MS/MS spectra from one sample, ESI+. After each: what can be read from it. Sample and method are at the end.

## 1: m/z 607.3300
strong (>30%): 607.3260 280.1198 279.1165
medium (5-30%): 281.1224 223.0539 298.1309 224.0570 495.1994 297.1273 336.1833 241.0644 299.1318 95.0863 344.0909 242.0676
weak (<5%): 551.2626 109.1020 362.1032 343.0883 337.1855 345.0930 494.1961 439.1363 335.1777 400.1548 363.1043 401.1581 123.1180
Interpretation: Small ions: 109.1020 C8H13+, 95.0863 C7H11+. RT = 64.3 min

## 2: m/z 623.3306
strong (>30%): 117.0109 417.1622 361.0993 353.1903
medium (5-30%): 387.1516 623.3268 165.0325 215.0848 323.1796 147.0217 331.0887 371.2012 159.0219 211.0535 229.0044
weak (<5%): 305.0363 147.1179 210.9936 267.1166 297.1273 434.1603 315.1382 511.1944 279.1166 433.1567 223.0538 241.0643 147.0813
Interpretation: Ranked ion formulas (unconfirmed): C33H53O7P2+ 0.63. The first would be C33H52O7P2 as [M+H]+. Under C33H53O7P2+: fragments: 417.1622 C19H31O6P2+, 387.1516 C18H29O5P2+, 361.0993 C15H23O6P2+, 353.1903 C19H30O4P+, 331.0887 C14H21O5P2+, 323.1796 C18H28O3P+, 305.0363 C11H15O6P2+, 229.0044 C5H11O6P2+, 215.0848 C10H16O3P+, 211.0535 C10H12O3P+, 210.9936 C5H9O5P2+, 165.0325 C5H10O4P+, 159.0219 C6H8O3P+, 147.1179 C11H15+, 147.0217 C5H8O3P+. RT = 64.7 min

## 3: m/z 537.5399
strong (>30%): 282.2815 [C18H36NO+] 299.3083 [C18H39N2O+]
medium (5-30%): 281.2979 [C18H37N2+] 254.2502 [C16H32NO+] 310.3128 [C20H40NO+]
weak (<5%): 271.2769 [C16H35N2O+] 327.3394 253.2661 309.3290 296.2971 268.2659
Interpretation: Likely formula C34H68N2O2 ([M+H]+, ion C34H69N2O2+). RT = 64.7 min.
Chance of each structure for C34H68N2O2 [M+H]+: N-[2-(hexadecanoylamino)ethyl]hexadecanamide, CCCCCCCCCCCCCCCC(=O)NCCNC(=O)CCCCCCCCCCCCCCC: 0.30; CCCCCCCCCCCCCCCCCC(=O)NCCNC(=O)CCCCCCCCCCCCC (in silico): 0.04; other: 0.66

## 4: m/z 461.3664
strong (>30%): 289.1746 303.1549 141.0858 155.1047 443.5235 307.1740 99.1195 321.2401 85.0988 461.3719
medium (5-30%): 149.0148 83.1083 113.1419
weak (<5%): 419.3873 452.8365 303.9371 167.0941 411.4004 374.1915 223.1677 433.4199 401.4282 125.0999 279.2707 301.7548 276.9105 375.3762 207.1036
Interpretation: Composition C29H49O4+; not identified further. This scan alone may not settle the call. Some main peaks are unassigned, so the spectrum may be mixed. RT = 64.7 min

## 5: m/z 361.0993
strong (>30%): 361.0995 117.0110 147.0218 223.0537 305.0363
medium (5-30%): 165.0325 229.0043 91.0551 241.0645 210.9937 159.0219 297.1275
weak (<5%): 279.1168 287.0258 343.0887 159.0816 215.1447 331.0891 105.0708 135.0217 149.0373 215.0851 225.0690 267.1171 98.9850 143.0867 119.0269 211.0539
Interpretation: Reads as calcium adduct ion (CaC17H21O6+). RT = 64.8 min

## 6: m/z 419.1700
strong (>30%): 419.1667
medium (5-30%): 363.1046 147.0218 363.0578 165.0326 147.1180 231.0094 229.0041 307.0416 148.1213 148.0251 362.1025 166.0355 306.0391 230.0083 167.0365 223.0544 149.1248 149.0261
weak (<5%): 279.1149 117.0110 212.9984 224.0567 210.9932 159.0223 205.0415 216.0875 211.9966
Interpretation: Small ions: 147.1180 C11H15+. RT = 64.9 min

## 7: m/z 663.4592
strong (>30%): 495.2698 [C30H40O4P+] 551.3325 [C34H48O4P+] 607.3954 [C38H56O4P+ (C4H8 lost)]
medium (5-30%): 439.2066 [C26H32O4P+]
weak (<5%): 663.4573 [C42H64O4P+ precursor]
Interpretation: [M+H]+ of C42H63O4P, probably Tris(2,4-di-tert-butylphenyl)phosphate, CC(C)(C)c1ccc(OP(=O)(Oc2ccc(C(C)(C)C)cc2C(C)(C)C)Oc2ccc(C(C)(C)C)cc2C(C)(C)C)c(C(C)(C)C)c1. RT = 65.0 min.
Chance of each structure for C42H63O4P [M+H]+: Tris(2,4-di-tert-butylphenyl)phosphate, CC(C)(C)c1ccc(OP(=O)(Oc2ccc(C(C)(C)C)cc2C(C)(C)C)Oc2ccc(C(C)(C)C)cc2C(C)(C)C)c(C(C)(C)C)c1: 0.80; tris(3,5-ditert-butylphenyl) phosphate, CC(C)(C)c1cc(OP(=O)(Oc2cc(C(C)(C)C)cc(C(C)(C)C)c2)Oc2cc(C(C)(C)C)cc(C(C)(C)C)c2)cc(C(C)(C)C)c1: 0.04; other: 0.16

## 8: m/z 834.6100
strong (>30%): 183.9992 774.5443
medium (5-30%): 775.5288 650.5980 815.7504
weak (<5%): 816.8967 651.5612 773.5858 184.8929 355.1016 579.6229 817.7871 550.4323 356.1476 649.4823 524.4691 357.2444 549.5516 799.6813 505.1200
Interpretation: Ion formula probably C48H85NO8P+. This scan alone may not settle the call. RT = 65.0 min

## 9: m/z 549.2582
strong (>30%): 279.1165 [C15H20O3P+] 223.0535 [C11H12O3P+] 215.1446 [C15H19O+] 549.2560 [C29H43O6P2+ precursor] 343.0884 [C15H21O5P2+] 97.1020 [C7H13+] 95.0863 [C7H11+]
medium (5-30%): 109.1020 [C8H13+] 297.1271 159.0815 [C11H11O+] 493.1945 [C25H35O6P2+ (C4H8 lost)] 111.1177 [C8H15+] 282.2812 294.2814 123.1179 [C9H15+] 241.0643 437.1306 [C21H27O6P2+] 310.3126 137.1333 [C10H17+] 225.0692 [C11H14O3P+] 287.0256 [C11H13O5P2+] 121.1021 [C9H13+] 135.1178 [C10H15+] 381.0679 [C17H19O6P2+] 147.1178 [C11H15+] 147.0214 [C5H8O3P+] 193.0426 459.4597
Interpretation: Likely formula C29H42O6P2 ([M+H]+, ion C29H43O6P2+). RT = 65.0 min.
Chance of each structure for C29H42O6P2 [M+H]+: CC(C)(C)c1ccc(OP2OCC3(CO2)COP(Oc2ccc(C(C)(C)C)cc2C(C)(C)C)OC3)cc1: 0.29; CC(C)(C)c1ccc(OP2OCC3(COP(Oc4ccccc4C(C)(C)C)OC3)CO2)c(C(C)(C)C)c1: 0.15; other: 0.56

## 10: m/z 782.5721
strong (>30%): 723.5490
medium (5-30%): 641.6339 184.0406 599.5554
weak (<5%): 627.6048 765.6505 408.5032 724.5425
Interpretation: Composition C42H82NNaO8P+; not identified further. This scan alone may not settle the call. RT = 65.1 min

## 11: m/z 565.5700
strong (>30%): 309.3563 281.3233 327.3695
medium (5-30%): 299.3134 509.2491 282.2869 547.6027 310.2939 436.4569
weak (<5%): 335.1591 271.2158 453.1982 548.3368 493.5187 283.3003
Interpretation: Composition C36H73N2O2+; not identified further. This scan alone may not settle the call. Some main peaks are unassigned, so the spectrum may be mixed. RT = 65.1 min

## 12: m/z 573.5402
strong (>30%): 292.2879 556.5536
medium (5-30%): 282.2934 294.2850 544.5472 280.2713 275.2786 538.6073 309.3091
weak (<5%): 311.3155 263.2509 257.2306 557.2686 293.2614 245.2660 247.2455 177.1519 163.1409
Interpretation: Composition C37H69N2O2+; not identified further. This scan alone may not settle the call. RT = 65.3 min

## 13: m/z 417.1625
strong (>30%): 117.0109 417.1621 [C19H31O6P2+ precursor] 361.0992 [C15H23O6P2+ (C4H8 lost)]
medium (5-30%): 147.0217 [C5H8O3P+] 165.0324 229.0042 [C5H11O6P2+] 147.1180 [C11H15+] 305.0361 [C11H15O6P2+] 387.1515 [C18H29O5P2+ (CH2O lost)] 210.9935 [C5H9O5P2+] 331.0884 [C14H21O5P2+ (C5H10O lost)]
weak (<5%): 159.0220 215.0849 279.1164 215.1440 223.0533 271.2078 189.1658 161.1329
Interpretation: Tentatively CC(C)(C)c1ccc(OP2OCC3(COP(O)OC3)CO2)c(C(C)(C)C)c1 or a related isomer (C19H30O6P2, [M+H]+). RT = 65.3 min.
Chance of each structure for C19H30O6P2 [M+H]+: CC(C)(C)c1ccc(OP2OCC3(COP(O)OC3)CO2)c(C(C)(C)C)c1: 0.35; CC(C)(C)c1cccc(C(C)(C)C)c1OP1OCC2(COP(O)OC2)CO1 (in silico): 0.03; other: 0.62

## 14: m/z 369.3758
strong (>30%): 369.3762 [C24H49O2+ precursor] 103.0762 [C5H11O2+]
medium (5-30%): 97.1020 [C7H13+] 139.1128 [C9H15O+] 135.1178 [C10H15+] 95.0863 [C7H11+] 117.0919 [C6H13O2+] 149.1336 [C11H17+] 121.1021 [C9H13+] 125.0970 [C8H13O+] 109.1020 [C8H13+] 153.1285 [C10H17O+] 163.1494 [C12H19+] 201.1864 [C12H25O2+] 229.2177 [C14H29O2+] 111.0814 [C7H11O+] 101.0606 [C5H9O2+] 111.1177 [C8H15+] 257.2493 [C16H33O2+] 215.2022 [C13H27O2+] 243.2336 [C15H31O2+] 131.1076 [C7H15O2+] 271.2651 [C17H35O2+ (C7H14 lost)] 97.0656 [C6H9O+] 187.1706 [C11H23O2+] 167.1443 [C11H19O+] 107.0864 [C8H11+] 173.1549 [C10H21O2+]
Interpretation: Ion formula probably C24H49O2+. RT = 65.3 min

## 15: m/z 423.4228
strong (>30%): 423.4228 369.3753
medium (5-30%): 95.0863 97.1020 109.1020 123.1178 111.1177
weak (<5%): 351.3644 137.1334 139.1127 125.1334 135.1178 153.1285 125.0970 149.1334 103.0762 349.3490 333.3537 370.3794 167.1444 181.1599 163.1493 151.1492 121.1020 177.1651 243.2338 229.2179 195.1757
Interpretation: Ranked ion formulas (unconfirmed): C28H55O2+ 0.88. The first would be C28H54O2 as [M+H]+. Under C28H55O2+: main product ions: 369.3753 C24H49O2+, 351.3644 C24H47O+, 349.3490 C24H45O+, 153.1285 C10H17O+, 149.1334 C11H17+, 139.1127 C9H15O+, 137.1334 C10H17+, 135.1178 C10H15+, 125.1334 C9H17+, 125.0970 C8H13O+, 123.1178 C9H15+, 111.1177 C8H15+, 109.1020 C8H13+, 103.0762 C5H11O2+, 97.1020 C7H13+, 95.0863 C7H11+. RT = 65.4 min

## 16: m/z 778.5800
strong (>30%): 390.2682 [C23H36NO4+] 389.3863
medium (5-30%): 760.6206 364.2670 [C25H34NO+] 637.5927 392.2830 [C23H38NO4+] 415.3130 393.3187 [C28H41O+]
weak (<5%): 390.9617 394.2961 387.3276 386.2985 292.2950 512.2755 385.2899 743.6724 761.6938
Interpretation: Composition C45H81NO7P+; not identified further. Likely class: Glycerophospholipids. This scan alone may not settle the call. RT = 65.4 min

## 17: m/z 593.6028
strong (>30%): 310.3130 [C20H40NO+]
medium (5-30%): 309.3293 [C20H41N2+] 327.3395 [C20H43N2O+]
weak (<5%): 282.2816
Interpretation: [M+H]+ of C38H76N2O2; probably CCCCCCCCCCCCCCCCCC(=O)NCCNC(=O)CCCCCCCCCCCCCCCCC or a near isomer. Likely class: Fatty Acyls. RT = 65.4 min.
Chance of each structure for C38H76N2O2 [M+H]+: CCCCCCCCCCCCCCCCCC(=O)NCCNC(=O)CCCCCCCCCCCCCCCCC: 0.75; other: 0.25

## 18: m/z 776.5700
strong (>30%): 184.0746 [C5H15NO4P+] 385.2763 [C25H37O3+]
medium (5-30%): 185.0783 392.2952 [C20H43NO4P+] 294.3179 [C20H40N+] 91.0549 [C7H7+] 93.0706 [C7H9+] 119.0864 [C9H11+] 131.0865 [C10H11+] 186.0790 105.0707 [C8H9+] 95.0864 [C7H11+] 133.1019 [C10H13+] 107.0863 [C8H11+]
weak (<5%): 145.1022 [C11H13+] 121.1021 [C9H13+] 117.0707 [C9H9+] 159.1181 387.2921 109.1020 147.1178 125.0007 161.1337 143.0867 173.1335 129.0710 157.1026 135.0813
Interpretation: Ion formula probably C45H79NO7P+. Likely class: Glycerophospholipids. RT = 65.5 min

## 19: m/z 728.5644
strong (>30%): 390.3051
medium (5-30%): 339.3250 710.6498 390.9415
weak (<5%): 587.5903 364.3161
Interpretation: Ion formula probably C41H79NO7P+. This scan alone may not settle the call. RT = 65.6 min

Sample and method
Organism: Mus musculus
Instrument: LTQ Orbitrap Velos
Preparation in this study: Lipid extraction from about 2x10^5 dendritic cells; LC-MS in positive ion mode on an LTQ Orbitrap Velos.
Sample metadata: time: 12 h; material: dendritic cells; treatment: mock inoculum; method: lipidomics, positive mode, LTQ Orbitrap Velos
Dataset: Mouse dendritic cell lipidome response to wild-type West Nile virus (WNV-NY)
Tags: omics, proteomics, West Nile virus
MassIVE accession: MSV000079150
